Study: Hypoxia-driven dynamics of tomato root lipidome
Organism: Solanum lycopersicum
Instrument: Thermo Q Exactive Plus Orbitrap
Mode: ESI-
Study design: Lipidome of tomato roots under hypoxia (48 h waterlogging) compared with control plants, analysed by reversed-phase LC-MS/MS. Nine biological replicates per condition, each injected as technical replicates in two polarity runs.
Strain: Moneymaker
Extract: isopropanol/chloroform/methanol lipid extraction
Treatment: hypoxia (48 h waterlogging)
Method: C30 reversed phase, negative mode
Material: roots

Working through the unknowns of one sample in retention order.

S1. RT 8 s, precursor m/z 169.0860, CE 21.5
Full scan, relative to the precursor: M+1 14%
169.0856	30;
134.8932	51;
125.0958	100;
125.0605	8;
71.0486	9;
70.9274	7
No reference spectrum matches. No confident formula. Losses from the precursor: CO2 to 125.0958.

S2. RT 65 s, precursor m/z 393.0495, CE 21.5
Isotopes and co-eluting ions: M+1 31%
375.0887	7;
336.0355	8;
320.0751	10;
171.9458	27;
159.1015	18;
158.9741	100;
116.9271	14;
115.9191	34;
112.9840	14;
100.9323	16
Reads as inorganic or metal-containing ion.

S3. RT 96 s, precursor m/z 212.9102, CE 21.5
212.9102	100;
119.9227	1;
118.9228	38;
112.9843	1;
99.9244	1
Reads as inorganic or metal-containing ion.

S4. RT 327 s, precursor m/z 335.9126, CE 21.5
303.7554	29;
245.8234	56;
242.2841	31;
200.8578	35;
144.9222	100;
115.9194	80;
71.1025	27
Reads as inorganic or metal-containing ion.

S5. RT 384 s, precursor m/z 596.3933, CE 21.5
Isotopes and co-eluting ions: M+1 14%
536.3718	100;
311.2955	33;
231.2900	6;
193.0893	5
Ion formula probably C29H59NO9P-.
Peak formulas, by exact mass: 311.2955: C20H39O2-; 536.3718: C27H55NO7P- (C2H4O2 lost)

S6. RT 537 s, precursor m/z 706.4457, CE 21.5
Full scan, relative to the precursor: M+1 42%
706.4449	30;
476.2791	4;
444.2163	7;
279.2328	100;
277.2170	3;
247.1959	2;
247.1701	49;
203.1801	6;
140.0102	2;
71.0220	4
Probably PE 34:6, C39H66NO8P, as [M-H]-.
Peak formulas, by exact mass: 203.1801: C15H23-; 247.1701: C16H23O2-; 279.2328: C18H31O2-; 444.2163: C21H35NO7P-; 476.2791: C23H43NO7P-; 706.4449: C39H65NO8P- (precursor)

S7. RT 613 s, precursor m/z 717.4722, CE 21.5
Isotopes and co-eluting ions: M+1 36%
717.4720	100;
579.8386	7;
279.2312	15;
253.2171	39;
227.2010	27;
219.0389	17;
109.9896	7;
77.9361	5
Ion formula probably C38H70O10P-.
Peak formulas, by exact mass: 227.2010: C14H27O2-; 253.2171: C16H29O2-; 717.4720: C38H70O10P- (precursor)

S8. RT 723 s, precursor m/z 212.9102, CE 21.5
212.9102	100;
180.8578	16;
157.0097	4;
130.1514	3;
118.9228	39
Reads as inorganic or metal-containing ion.

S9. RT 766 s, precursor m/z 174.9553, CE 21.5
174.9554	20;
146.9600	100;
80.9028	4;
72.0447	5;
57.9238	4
Reads as inorganic or metal-containing ion. This scan alone may not settle the call.

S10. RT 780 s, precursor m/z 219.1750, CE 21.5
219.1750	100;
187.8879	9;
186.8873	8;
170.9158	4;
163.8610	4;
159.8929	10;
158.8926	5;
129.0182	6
Reads as inorganic or metal-containing ion. The spectrum may be mixed.

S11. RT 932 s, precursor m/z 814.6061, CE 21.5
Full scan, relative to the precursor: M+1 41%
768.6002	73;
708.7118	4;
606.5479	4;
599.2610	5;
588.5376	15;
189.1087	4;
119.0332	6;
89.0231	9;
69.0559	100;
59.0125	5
The ion is C45H84NO11-.

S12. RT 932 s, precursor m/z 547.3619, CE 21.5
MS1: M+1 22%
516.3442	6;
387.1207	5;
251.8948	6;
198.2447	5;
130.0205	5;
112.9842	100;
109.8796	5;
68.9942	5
Ion formula probably C30H50F3O5-. Another ion of the same compound would help confirm this.

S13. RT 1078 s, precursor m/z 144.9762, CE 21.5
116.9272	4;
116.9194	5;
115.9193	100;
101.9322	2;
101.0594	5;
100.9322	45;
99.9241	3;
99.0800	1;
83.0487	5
Reads as inorganic or metal-containing ion. The spectrum may be mixed.

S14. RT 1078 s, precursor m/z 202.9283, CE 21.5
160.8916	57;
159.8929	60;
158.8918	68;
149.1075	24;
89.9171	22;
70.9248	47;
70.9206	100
Reads as inorganic or metal-containing ion.

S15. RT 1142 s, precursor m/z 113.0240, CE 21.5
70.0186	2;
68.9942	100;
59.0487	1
Ion formula probably C5H5O3-. May be an in-source fragment. Much of the strong signal is not assigned to this ion. The spectrum may be mixed.

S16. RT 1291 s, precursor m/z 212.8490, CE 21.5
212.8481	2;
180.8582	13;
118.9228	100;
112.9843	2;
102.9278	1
Reads as inorganic or metal-containing ion. The spectrum may be mixed.

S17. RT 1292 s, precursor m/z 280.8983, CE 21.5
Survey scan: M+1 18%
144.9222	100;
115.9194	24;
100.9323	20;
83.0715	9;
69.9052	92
Reads as inorganic or metal-containing ion.

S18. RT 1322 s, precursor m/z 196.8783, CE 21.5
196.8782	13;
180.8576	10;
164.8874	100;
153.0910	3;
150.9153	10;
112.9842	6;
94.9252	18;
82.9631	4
Reads as inorganic or metal-containing ion.

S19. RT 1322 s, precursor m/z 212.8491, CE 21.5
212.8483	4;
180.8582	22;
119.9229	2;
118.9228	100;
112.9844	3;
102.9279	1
Reads as inorganic or metal-containing ion. The spectrum may be mixed.

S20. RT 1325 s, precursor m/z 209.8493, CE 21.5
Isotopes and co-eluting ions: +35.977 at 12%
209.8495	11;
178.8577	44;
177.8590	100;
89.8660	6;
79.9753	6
Reads as inorganic or metal-containing ion.

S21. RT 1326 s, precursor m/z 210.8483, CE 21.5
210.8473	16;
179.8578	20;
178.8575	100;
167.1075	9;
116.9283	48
Reads as inorganic or metal-containing ion. The spectrum may be mixed.

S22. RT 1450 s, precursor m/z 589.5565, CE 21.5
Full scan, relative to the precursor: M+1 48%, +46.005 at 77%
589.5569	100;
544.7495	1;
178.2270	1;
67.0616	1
Ion formula probably C39H73O3-. Another ion of the same compound would help confirm this.

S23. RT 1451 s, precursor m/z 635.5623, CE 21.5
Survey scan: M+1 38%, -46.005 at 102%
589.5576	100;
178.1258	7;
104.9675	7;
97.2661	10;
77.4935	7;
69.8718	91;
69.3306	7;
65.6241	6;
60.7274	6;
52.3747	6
The ion is C40H75O5-.
Peak formulas, by exact mass: 589.5576: C39H73O3- (CH2O2 lost)

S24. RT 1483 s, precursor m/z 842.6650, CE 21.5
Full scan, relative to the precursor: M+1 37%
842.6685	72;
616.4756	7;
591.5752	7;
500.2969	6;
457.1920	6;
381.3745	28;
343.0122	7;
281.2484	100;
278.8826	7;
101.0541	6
Likely formula C48H94NO8P ([M-H]-, ion C48H93NO8P-).
Peak formulas, by exact mass: 281.2484: C18H33O2-; 381.3745: C25H49O2-; 842.6685: C48H93NO8P- (precursor)

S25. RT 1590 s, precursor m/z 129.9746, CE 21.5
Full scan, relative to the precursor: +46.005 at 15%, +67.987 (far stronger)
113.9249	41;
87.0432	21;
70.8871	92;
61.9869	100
Reads as inorganic or metal-containing ion.

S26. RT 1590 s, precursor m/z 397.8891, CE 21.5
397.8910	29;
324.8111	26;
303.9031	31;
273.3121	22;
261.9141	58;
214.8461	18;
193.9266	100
Reads as inorganic or metal-containing ion.

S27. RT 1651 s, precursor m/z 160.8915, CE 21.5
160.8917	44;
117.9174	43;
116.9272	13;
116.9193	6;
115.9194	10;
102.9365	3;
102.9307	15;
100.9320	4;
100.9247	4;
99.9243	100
Reads as inorganic or metal-containing ion. The spectrum may be mixed.

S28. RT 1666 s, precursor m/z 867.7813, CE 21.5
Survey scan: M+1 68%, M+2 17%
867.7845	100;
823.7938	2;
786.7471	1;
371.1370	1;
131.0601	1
Ion formula probably C57H103O5-.

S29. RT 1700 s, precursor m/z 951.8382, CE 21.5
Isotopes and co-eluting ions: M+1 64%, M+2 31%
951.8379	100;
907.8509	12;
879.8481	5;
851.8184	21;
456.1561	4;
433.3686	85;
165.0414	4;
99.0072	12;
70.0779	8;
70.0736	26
Ion formula probably C62H111O6-.
Peak formulas, by exact mass: 165.0414: C5H9O6-; 433.3686: C28H49O3-; 907.8509: C61H111O4- (CO2 lost); 951.8379: C62H111O6- (precursor)

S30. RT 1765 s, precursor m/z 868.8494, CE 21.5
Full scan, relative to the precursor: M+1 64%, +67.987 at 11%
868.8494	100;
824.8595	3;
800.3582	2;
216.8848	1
Ion formula probably C58H110NO3-.
Peak formulas, by exact mass: 824.8595: C57H110NO- (CO2 lost); 868.8494: C58H110NO3- (precursor)

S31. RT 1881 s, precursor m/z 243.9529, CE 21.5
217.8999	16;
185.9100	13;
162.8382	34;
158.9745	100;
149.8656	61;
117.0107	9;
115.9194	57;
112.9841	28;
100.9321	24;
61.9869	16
Reads as inorganic or metal-containing ion. The spectrum may be mixed.

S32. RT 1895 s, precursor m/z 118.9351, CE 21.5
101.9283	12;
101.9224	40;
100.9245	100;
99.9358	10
Reads as inorganic or metal-containing ion. The spectrum may be mixed.

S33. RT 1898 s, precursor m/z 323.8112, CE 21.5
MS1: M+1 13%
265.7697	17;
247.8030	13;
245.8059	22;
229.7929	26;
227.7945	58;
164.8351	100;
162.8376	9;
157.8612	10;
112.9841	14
Reads as inorganic or metal-containing ion.

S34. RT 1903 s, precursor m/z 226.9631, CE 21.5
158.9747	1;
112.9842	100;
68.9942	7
Reads as inorganic or metal-containing ion. The spectrum may be mixed.
